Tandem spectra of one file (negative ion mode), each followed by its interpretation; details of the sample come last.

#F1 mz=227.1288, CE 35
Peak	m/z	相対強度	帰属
1	183.139	1.000	C11H19O2- loss of CO2
2	184.142	0.081
Interpretation: A weak lead: FA 12:2;O2, C12H20O4, [M-H]-. (p = 0.55).

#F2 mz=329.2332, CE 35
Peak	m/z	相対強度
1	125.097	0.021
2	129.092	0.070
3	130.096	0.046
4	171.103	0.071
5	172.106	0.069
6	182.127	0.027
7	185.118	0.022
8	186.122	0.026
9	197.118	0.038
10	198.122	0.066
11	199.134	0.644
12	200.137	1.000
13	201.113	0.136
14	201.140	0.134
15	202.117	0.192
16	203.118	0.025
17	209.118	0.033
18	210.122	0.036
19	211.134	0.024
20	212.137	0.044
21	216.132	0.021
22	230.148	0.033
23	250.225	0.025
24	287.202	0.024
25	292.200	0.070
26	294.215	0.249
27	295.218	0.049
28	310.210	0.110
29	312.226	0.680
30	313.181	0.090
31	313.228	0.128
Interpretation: Tentative composition C18H33O5-. Much of the strong signal is not assigned to this ion.

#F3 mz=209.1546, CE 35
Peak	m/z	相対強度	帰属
1	78.959	0.034
2	119.931	0.072
3	136.932	0.023
4	145.930	0.024
5	153.032	0.025
6	162.947	0.028
7	165.092	0.034
8	165.128	0.173	C11H17O- loss of C2H4O
9	165.165	1.000	C12H21- loss of CO2
10	166.168	0.055
11	166.998	0.024
12	167.035	0.057
13	180.958	0.050
14	181.050	0.020
15	183.175	0.337
16	191.144	0.055	C13H19O- loss of H2O
Interpretation: Ion C13H21O2-, likely [M-H]- of C13H22O2; structure open. (p = 0.84).

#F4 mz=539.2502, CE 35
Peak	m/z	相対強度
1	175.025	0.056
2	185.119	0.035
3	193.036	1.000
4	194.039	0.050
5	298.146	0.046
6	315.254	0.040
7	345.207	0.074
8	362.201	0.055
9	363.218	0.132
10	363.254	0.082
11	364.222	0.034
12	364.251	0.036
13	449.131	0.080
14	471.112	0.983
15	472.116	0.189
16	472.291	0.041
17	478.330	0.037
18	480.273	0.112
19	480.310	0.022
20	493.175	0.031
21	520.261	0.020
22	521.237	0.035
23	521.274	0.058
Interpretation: Tentative composition C27H39O11-. Much of the strong signal is not assigned to this ion.

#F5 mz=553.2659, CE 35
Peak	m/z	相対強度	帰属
1	376.220	0.025
2	376.250	0.035
3	377.234	1.000	C22H33O5-
4	378.237	0.151
5	378.265	0.030
6	494.290	0.032
Interpretation: Tentative composition C28H41O11-. (p = 0.65).

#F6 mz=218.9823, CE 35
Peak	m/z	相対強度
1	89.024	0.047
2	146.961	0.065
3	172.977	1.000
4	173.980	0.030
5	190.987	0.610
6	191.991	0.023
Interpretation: Reads as inorganic or metal-containing ion. (p = 0.80).

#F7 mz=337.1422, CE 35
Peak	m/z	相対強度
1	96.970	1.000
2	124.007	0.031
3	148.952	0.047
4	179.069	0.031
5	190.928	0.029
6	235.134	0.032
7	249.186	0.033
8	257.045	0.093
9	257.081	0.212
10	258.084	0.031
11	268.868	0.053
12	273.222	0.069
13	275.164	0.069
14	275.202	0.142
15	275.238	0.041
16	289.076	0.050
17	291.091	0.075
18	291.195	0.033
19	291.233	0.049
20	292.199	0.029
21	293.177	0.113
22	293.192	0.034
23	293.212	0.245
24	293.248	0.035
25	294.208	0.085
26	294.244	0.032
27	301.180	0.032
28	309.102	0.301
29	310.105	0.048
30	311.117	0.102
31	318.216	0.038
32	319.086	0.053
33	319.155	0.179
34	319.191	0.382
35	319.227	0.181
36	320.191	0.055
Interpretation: Tentative composition C14H26O7P-. Much of the strong signal is not assigned to this ion.

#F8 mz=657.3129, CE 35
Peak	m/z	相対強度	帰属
1	481.280	1.000	C26H41O8-
2	482.284	0.163
3	639.300	0.025
Interpretation: Tentative composition C32H49O14-. (p = 0.59).
